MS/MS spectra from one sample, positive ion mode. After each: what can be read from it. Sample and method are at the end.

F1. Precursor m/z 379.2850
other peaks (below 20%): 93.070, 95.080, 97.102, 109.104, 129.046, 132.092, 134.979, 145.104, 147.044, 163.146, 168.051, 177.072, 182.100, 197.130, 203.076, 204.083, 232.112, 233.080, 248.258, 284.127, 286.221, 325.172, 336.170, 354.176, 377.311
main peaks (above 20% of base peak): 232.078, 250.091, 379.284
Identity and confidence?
Ion formula C21H40NaO4+; adduct and structure open. Another ion of the same compound would help confirm this. It comes off at 8.1 min.

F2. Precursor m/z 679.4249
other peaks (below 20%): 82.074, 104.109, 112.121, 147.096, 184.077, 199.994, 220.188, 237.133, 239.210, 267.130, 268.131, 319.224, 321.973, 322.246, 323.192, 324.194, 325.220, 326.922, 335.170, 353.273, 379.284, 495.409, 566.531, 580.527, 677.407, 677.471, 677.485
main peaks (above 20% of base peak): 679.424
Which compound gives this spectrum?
Best ion formula, uncertain: C39H60NaO8+. Another ion of the same compound would help confirm this. It comes off at 8.2 min.

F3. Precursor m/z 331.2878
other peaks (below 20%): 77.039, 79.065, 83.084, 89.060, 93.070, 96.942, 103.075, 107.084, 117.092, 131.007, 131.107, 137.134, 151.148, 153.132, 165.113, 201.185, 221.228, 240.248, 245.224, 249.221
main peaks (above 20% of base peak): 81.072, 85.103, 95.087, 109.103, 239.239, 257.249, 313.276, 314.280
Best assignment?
Mass differences fit H2O to 313.276. Main product ions: 313.276 C19H37O3+, 109.103 C8H13+, 95.087 C7H11+. Best ion formula, uncertain: C19H39O4+. Estimated probability 0.90. It comes off at 7.9 min.

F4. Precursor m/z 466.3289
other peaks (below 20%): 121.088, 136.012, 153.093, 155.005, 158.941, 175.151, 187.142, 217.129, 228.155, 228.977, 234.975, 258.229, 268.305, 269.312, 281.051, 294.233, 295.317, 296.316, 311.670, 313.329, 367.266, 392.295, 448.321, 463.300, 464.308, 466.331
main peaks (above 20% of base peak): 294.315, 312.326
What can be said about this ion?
Fragment formulas: 448.321 C23H47NO5P+, 312.326 C20H42NO+, 294.315 C20H40N+, 121.088 C5H13O3+. Tentatively the lipid LPE O-18:1 (C23H48NO6P, [M+H]+). Estimated probability 0.64. It comes off at 7.3 min.

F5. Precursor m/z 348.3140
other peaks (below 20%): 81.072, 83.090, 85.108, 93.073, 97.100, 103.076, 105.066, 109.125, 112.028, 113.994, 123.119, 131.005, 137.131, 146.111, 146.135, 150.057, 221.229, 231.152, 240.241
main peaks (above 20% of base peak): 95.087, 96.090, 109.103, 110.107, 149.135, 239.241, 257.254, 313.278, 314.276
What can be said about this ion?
Mass differences fit H2O + NH3 to 313.278. Ion formula C19H42NO4+; adduct and structure open. This scan alone may not settle the call. Some main peaks are unassigned, so the spectrum may be mixed. It comes off at 8.0 min.

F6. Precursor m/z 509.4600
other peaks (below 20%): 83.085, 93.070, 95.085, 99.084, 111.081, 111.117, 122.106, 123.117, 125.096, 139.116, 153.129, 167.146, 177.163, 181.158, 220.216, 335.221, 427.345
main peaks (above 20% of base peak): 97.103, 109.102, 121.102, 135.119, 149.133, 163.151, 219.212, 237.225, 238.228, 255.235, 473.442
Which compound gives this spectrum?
Mass differences fit 2 H2O to 473.442. Ion formula C32H61O4+; adduct and structure open. Likely class: Fatty Acyls. Estimated probability 1.00. It comes off at 7.9 min.

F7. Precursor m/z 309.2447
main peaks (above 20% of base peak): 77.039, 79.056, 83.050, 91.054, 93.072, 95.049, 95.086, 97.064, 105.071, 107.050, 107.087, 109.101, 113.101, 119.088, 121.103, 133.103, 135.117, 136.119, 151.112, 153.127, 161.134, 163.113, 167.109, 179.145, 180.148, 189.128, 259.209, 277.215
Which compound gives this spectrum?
Fragments with one fitting formula: 135.117 C10H15+, 107.087 C8H11+, 79.056 C6H7+. It comes off at 7.7 min.

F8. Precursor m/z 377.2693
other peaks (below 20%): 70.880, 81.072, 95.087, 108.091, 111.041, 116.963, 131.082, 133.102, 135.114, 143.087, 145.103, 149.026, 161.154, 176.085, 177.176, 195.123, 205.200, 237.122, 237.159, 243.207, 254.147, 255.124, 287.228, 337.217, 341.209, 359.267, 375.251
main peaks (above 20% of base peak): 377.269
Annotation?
Ion formula C21H38NaO4+; adduct and structure open. Another ion of the same compound would help confirm this. It comes off at 7.7 min.

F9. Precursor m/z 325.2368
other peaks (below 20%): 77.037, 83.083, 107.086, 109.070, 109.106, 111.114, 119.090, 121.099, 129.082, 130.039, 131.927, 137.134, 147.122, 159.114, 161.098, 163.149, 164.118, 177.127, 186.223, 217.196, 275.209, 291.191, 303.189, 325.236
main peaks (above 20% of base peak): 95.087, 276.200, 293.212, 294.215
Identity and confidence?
Mass differences fit CH4O to 293.212. Best ion formula, uncertain: C17H34NaO4+. Another ion of the same compound would help confirm this. Some main peaks are unassigned, so the spectrum may be mixed. It comes off at 7.2 min.

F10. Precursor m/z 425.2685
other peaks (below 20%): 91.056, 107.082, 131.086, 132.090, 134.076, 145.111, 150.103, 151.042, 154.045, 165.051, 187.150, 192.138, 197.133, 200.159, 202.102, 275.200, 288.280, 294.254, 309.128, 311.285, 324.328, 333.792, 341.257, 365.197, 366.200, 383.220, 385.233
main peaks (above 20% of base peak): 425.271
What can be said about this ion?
Mass differences fit C3H6 to 383.220. Best ion formula, uncertain: C25H38NaO4+. Another ion of the same compound would help confirm this. It comes off at 7.5 min.

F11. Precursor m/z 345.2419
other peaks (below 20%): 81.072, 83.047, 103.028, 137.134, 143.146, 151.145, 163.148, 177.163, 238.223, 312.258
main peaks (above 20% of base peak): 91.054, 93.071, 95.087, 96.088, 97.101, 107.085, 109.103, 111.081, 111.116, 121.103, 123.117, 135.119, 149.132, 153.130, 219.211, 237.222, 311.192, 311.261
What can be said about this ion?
Fragments with one fitting formula: 109.103 C8H13+, 97.101 C7H13+, 95.087 C7H11+. It comes off at 7.4 min.

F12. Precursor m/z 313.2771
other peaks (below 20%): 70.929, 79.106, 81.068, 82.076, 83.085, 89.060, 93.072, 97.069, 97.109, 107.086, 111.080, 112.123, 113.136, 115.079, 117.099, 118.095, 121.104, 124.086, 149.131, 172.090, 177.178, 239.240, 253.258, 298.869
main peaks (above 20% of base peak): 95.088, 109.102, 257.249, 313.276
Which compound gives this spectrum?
Best ion formula, uncertain: C19H37O3+. This scan alone may not settle the call. It comes off at 7.8 min.

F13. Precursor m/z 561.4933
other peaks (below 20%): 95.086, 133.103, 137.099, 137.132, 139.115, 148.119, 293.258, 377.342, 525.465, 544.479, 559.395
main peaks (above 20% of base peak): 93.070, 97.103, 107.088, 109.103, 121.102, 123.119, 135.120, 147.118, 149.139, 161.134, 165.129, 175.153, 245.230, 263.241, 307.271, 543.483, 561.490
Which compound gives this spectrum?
Mass differences fit H2O to 543.483. Fragments with one fitting formula: 149.139 C5H17N4O+, 121.102 C9H13+, 109.103 C8H13+. It comes off at 8.1 min.

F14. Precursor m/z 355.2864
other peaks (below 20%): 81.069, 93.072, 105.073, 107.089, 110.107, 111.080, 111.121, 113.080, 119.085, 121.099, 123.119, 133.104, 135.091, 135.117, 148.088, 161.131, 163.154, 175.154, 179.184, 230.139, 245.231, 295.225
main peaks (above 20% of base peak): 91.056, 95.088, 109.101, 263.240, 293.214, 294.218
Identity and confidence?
Peaks explained: 295.225 C18H31O3+, 263.240 C18H31O+, 135.117 C10H15+, 119.085 C9H11+, 109.101 C8H13+, 91.056 C7H7+. Best ion formula, uncertain: C21H39O4+. Some main peaks are unassigned, so the spectrum may be mixed. It comes off at 7.8 min.

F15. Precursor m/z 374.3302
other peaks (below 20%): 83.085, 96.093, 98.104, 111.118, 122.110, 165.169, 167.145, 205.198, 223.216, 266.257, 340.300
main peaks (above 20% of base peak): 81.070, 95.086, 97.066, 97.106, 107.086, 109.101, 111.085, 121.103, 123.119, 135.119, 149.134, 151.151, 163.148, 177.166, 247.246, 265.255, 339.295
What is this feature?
Mass differences fit H2O + NH3 to 339.295. Fragment formulas: 149.134 C11H17+, 121.103 C9H13+, 109.101 C8H13+, 107.086 C8H11+, 97.066 C6H9O+, 95.086 C7H11+. Likely formula C21H40O4 ([M+NH4]+, ion C21H44NO4+). It comes off at 8.1 min.

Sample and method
Source: Homo sapiens
Mass spectrometer: maXis
This injection: method: C18 RP-UHPLC, positive mode, maXis Impact; material: breast milk; extract: 50% methanol
Study: Breast Milk metabolomics - Solvent Screen - take 2
Keywords: human samples, breast milk
Accession: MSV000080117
